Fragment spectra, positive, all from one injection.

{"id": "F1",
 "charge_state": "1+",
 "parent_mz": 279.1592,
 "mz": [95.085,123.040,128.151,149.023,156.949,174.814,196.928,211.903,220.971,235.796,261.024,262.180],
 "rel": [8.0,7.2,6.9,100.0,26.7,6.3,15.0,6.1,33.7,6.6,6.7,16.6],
 "ann": ["C7H11+","","","C8H5O3+","","","","","","","",""]}
Likely formula C16H22O4 ([M+H]+, ion C16H23O4+). A better scan would help confirm this. Estimated probability 0.86. It comes off at 1 s.
Structure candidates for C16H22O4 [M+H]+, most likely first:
Dibutyl phthalate, CCCCOC(=O)c1ccccc1C(=O)OCCCC (30%)
Diisobutyl phthalate, CC(C)COC(=O)c1ccccc1C(=O)OCC(C)C (7%)
MEHP, CCCCC(CC)COC(=O)c1ccccc1C(=O)O (4%)
Octyl hydrogen phthalate, CCCCCCCCOC(=O)c1ccccc1C(=O)O (4%)
not listed (55%)

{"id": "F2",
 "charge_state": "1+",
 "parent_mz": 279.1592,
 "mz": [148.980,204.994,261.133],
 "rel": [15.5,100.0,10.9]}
Best ion formula, uncertain: C16H23O4+. A better scan would help confirm this. Some main peaks are unassigned, so the spectrum may be mixed. It comes off at 3 s.

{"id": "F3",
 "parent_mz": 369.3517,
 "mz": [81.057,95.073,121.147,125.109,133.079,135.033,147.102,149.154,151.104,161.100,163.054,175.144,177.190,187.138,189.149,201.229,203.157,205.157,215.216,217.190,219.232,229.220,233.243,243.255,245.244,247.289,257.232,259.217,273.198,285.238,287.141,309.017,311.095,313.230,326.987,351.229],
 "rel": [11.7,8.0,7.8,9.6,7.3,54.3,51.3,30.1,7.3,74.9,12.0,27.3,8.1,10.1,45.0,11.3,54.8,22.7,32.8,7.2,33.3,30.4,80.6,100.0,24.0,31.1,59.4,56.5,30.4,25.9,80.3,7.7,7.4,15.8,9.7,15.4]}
Best ion formula, uncertain: C27H45+. A better scan would help confirm this. Some main peaks are unassigned, so the spectrum may be mixed. It comes off at 5 s.

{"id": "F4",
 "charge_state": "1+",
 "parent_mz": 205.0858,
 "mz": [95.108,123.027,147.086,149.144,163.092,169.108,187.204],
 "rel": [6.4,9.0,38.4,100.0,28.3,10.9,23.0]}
Reads as inorganic or metal-containing ion. A better scan would help confirm this. Estimated probability 0.78. It comes off at 9 s.

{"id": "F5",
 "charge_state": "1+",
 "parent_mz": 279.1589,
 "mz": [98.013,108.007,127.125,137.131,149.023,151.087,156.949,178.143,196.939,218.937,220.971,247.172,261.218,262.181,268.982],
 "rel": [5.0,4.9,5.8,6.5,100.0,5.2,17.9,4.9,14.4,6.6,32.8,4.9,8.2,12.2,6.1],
 "ann": ["","","","","C8H5O3+","","","","","","","","","",""]}
Likely formula C16H22O4 ([M+H]+, ion C16H23O4+). Class: Benzene and substituted derivatives. A better scan would help confirm this. Estimated probability 0.86. It comes off at 14 s.
Structure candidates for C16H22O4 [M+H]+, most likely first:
Dibutyl phthalate, CCCCOC(=O)c1ccccc1C(=O)OCCCC (30%)
Diisobutyl phthalate, CC(C)COC(=O)c1ccccc1C(=O)OCC(C)C (7%)
MEHP, CCCCC(CC)COC(=O)c1ccccc1C(=O)O (4%)
Octyl hydrogen phthalate, CCCCCCCCOC(=O)c1ccccc1C(=O)O (4%)
not listed (55%)

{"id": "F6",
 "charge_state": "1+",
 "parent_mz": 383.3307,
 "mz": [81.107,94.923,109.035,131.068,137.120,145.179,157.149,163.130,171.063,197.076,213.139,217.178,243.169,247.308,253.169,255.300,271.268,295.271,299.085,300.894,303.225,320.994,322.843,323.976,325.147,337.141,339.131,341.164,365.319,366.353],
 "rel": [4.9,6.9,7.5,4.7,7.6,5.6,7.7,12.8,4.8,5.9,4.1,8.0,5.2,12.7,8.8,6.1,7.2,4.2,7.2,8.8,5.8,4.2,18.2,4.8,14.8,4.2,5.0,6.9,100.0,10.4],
 "ann": ["","","","","","","","","","","","","","","","","","","","","","","","","","","","","C27H41+ (H2O lost)",""]}
Best ion formula, uncertain: C27H43O+. Estimated probability 0.54. It comes off at 17 s.

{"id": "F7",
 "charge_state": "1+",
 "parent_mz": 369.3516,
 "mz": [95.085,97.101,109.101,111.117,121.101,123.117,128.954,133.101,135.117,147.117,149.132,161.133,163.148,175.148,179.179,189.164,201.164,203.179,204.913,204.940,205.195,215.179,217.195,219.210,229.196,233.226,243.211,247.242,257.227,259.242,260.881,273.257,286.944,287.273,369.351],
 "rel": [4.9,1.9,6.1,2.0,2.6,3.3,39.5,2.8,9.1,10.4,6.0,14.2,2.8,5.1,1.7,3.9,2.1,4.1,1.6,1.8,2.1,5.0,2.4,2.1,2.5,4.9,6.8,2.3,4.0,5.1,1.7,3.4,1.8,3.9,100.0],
 "ann": ["C7H11+","C7H13+","C8H13+","C8H15+","C9H13+","C9H15+","","C10H13+","C10H15+","C11H15+","C11H17+","C12H17+","C12H19+","C13H19+","C13H23+","C14H21+","C15H21+","C15H23+","","","C15H25+","C16H23+","C16H25+","C16H27+","C17H25+","C17H29+","C18H27+","C18H31+","C19H29+","C19H31+","","C20H33+ (C7H12 lost)","","C21H35+ (C6H10 lost)","C27H45+ (precursor)"]}
Tentatively Cholesterol, CC(C)CCCC(C)C1CCC2C3CC=C4CC(O)CCC4(C)C3CCC12C (C27H46O, [M+H-H2O]+). Class: Steroids and steroid derivatives. Estimated probability 0.59. It comes off at 17 s.
Structure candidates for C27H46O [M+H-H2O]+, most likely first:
Cholesterol, CC(C)CCCC(C)C1CCC2C3CC=C4CC(O)CCC4(C)C3CCC12C (59%)
not listed (41%)

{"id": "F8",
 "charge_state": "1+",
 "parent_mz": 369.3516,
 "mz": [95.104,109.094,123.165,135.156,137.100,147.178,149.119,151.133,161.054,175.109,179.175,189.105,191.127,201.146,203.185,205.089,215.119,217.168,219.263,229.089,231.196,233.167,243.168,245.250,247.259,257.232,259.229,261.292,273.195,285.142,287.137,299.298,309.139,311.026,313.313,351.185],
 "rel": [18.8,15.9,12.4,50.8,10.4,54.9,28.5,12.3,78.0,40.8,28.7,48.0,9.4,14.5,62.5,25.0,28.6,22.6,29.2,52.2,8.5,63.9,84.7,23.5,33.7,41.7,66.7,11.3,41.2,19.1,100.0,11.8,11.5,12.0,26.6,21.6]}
Composition C27H45+; not identified further. A better scan would help confirm this. Some main peaks are unassigned, so the spectrum may be mixed. It comes off at 18 s.

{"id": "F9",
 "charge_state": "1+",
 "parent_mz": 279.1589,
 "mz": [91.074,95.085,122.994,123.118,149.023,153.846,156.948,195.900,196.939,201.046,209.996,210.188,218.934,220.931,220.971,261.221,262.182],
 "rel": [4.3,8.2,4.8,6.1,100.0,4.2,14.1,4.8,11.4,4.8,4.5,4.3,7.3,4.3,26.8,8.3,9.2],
 "ann": ["","C7H11+","","C9H15+","C8H5O3+","","","","","","","","","","","",""]}
Likely formula C16H22O4 ([M+H]+, ion C16H23O4+). A better scan would help confirm this. Estimated probability 0.91. It comes off at 27 s.
Structure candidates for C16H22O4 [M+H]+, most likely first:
Dibutyl phthalate, CCCCOC(=O)c1ccccc1C(=O)OCCCC (30%)
Diisobutyl phthalate, CC(C)COC(=O)c1ccccc1C(=O)OCC(C)C (10%)
MEHP, CCCCC(CC)COC(=O)c1ccccc1C(=O)O (7%)
Octyl hydrogen phthalate, CCCCCCCCOC(=O)c1ccccc1C(=O)O (5%)
not listed (48%)

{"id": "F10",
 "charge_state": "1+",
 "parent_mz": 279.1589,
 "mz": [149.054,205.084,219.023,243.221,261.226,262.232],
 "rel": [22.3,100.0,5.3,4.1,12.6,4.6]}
Composition C16H23O4+; not identified further. A better scan would help confirm this. It comes off at 29 s.

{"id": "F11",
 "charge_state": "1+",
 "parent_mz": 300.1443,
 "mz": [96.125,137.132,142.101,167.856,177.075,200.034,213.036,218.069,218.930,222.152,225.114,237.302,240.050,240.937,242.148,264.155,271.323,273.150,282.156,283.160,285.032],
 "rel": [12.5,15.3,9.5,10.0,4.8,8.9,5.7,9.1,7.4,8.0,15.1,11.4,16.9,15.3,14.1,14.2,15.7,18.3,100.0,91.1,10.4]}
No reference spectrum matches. No confident formula. Neutral losses: C2H5NO2 to 225.114. Low-mass fragments fit 137.132 C10H17+. It comes off at 31 s.

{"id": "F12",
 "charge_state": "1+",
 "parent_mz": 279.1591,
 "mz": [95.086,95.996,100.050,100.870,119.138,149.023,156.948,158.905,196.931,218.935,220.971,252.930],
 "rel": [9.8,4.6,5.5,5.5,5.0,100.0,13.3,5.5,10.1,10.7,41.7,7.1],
 "ann": ["C7H11+","","","","","C8H5O3+","","","","","",""]}
Likely formula C16H22O4 ([M+H]+, ion C16H23O4+). Class: Benzene and substituted derivatives. A better scan would help confirm this. Estimated probability 0.88. It comes off at 40 s.
Structure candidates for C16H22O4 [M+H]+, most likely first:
Dibutyl phthalate, CCCCOC(=O)c1ccccc1C(=O)OCCCC (30%)
Diisobutyl phthalate, CC(C)COC(=O)c1ccccc1C(=O)OCC(C)C (6%)
Octyl hydrogen phthalate, CCCCCCCCOC(=O)c1ccccc1C(=O)O (4%)
not listed (60%)

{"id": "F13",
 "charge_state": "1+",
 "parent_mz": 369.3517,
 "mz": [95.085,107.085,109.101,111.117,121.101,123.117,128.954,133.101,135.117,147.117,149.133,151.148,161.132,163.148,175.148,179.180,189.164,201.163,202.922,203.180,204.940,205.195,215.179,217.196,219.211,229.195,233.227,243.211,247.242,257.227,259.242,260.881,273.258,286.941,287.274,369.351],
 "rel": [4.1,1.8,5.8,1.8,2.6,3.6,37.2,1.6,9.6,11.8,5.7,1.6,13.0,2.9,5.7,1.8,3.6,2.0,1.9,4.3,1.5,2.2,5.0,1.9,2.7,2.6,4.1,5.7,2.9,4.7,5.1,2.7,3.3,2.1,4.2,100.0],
 "ann": ["C7H11+","C8H11+","C8H13+","C8H15+","C9H13+","C9H15+","","C10H13+","C10H15+","C11H15+","C11H17+","C11H19+","C12H17+","C12H19+","C13H19+","C13H23+","C14H21+","","","C15H23+","","C15H25+","C16H23+","C16H25+","C16H27+","C17H25+","C17H29+","C18H27+","C18H31+","C19H29+","C19H31+","","C20H33+ (C7H12 lost)","","C21H35+ (C6H10 lost)","C27H45+ (precursor)"]}
Tentatively Cholesterol, CC(C)CCCC(C)C1CCC2C3CC=C4CC(O)CCC4(C)C3CCC12C (C27H46O, [M+H-H2O]+). Class: Steroids and steroid derivatives. Estimated probability 0.59. It comes off at 44 s.
Structure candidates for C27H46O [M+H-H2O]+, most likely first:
Cholesterol, CC(C)CCCC(C)C1CCC2C3CC=C4CC(O)CCC4(C)C3CCC12C (59%)
not listed (41%)

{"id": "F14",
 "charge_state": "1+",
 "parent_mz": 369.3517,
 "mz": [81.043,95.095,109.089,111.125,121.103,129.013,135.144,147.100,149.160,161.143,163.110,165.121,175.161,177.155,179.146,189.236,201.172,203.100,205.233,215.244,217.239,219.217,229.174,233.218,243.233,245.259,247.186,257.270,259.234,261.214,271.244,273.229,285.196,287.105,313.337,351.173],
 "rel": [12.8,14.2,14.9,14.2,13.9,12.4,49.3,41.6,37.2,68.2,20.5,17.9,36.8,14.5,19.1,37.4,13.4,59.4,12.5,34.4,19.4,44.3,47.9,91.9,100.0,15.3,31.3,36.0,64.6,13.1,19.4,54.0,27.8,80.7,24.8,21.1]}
Composition C27H45+; not identified further. A better scan would help confirm this. Some main peaks are unassigned, so the spectrum may be mixed. It comes off at 45 s.

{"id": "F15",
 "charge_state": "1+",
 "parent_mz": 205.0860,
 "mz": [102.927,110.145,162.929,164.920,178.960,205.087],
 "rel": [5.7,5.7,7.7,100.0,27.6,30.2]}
Reads as inorganic or metal-containing ion. A better scan would help confirm this. Estimated probability 0.78. It comes off at 46 s.

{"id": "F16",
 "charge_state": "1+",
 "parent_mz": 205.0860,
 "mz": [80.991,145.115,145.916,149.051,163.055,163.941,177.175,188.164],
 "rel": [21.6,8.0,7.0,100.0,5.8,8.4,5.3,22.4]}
Best ion formula, uncertain: C12H13O3+. A better scan would help confirm this. Some main peaks are unassigned, so the spectrum may be mixed. It comes off at 48 s.

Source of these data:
Source: Homo sapiens
Instrument: LTQ Velos ETD
Method: LC-MS/MS lipidomics positive mode
Material: blood plasma
Clinical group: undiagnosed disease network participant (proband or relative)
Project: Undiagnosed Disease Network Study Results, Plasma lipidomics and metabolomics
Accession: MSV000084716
